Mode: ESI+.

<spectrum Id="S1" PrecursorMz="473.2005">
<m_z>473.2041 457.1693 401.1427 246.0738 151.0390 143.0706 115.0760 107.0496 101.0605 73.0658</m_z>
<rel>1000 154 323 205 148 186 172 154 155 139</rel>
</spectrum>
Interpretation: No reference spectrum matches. No formula scored well. Fragments with one fitting formula: 101.0605 C5H9O2+, 73.0658 C4H9O+. Retention 320 s.

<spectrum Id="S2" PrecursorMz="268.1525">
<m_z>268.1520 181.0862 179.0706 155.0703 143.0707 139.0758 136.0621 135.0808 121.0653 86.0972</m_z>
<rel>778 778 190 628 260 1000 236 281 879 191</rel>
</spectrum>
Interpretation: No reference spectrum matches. Formula candidates: C14H22NO4+, score 0.24. Fragments with one fitting formula: 86.0972 C5H12N+. Often a marker: 86.0972 (leucine or isoleucine immonium); isomers are possible. Retention 319 s.

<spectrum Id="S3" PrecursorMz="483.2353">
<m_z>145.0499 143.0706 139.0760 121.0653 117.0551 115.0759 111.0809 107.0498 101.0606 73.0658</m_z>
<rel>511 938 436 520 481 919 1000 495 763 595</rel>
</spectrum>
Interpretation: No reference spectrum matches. No formula scored well. Fragments with one fitting formula: 117.0551 C5H9O3+, 101.0606 C5H9O2+, 73.0658 C4H9O+. Retention 321 s.

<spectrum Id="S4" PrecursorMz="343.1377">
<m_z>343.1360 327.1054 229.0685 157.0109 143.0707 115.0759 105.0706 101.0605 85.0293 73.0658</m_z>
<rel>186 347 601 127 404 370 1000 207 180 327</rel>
<assignment>"C16H23O8+ (precursor)" "" "" "" "" "C6H11O2+" "C8H9+" "C5H9O2+" "C4H5O2+" "C4H9O+"</assignment>
</spectrum>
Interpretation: Tentative composition C16H23O8+. This spectrum alone may not be enough to confirm it. Retention 320 s.

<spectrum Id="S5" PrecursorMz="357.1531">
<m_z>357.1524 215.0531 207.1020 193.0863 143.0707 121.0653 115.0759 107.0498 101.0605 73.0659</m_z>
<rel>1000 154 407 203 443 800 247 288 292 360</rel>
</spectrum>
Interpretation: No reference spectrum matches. Formula candidates: C17H25O8+, score 0.38; C15H26NaO8+, score 0.11. Fragments with one fitting formula: 101.0605 C5H9O2+, 73.0659 C4H9O+. Retention 319 s.

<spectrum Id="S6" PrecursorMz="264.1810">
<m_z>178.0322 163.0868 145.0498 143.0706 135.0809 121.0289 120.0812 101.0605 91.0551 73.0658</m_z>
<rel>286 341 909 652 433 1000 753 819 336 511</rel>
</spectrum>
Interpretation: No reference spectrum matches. No formula scored well. Fragments with one fitting formula: 101.0605 C5H9O2+, 73.0658 C4H9O+. Retention 320 s.

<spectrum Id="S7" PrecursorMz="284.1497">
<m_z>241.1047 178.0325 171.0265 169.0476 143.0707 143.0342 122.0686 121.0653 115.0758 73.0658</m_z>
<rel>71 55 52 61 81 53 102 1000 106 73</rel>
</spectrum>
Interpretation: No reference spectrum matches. Formula candidates: C14H22NO5+, score 0.41. Fragments with one fitting formula: 73.0658 C4H9O+. Retention 321 s.

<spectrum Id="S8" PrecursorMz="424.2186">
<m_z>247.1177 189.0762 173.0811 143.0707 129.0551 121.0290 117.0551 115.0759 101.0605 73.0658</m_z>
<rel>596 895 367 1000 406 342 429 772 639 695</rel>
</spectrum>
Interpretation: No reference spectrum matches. No formula scored well. Fragments with one fitting formula: 117.0551 C5H9O3+, 101.0605 C5H9O2+, 73.0658 C4H9O+. Retention 321 s.

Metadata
Organism: Fusarium fujikuroi
Acquired on: Q Exactive
Medium: high-nitrogen ICI medium (60 mM NH4NO3)
Treatment: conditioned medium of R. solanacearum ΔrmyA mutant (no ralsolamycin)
Material: culture extract
Data set: Fusarium
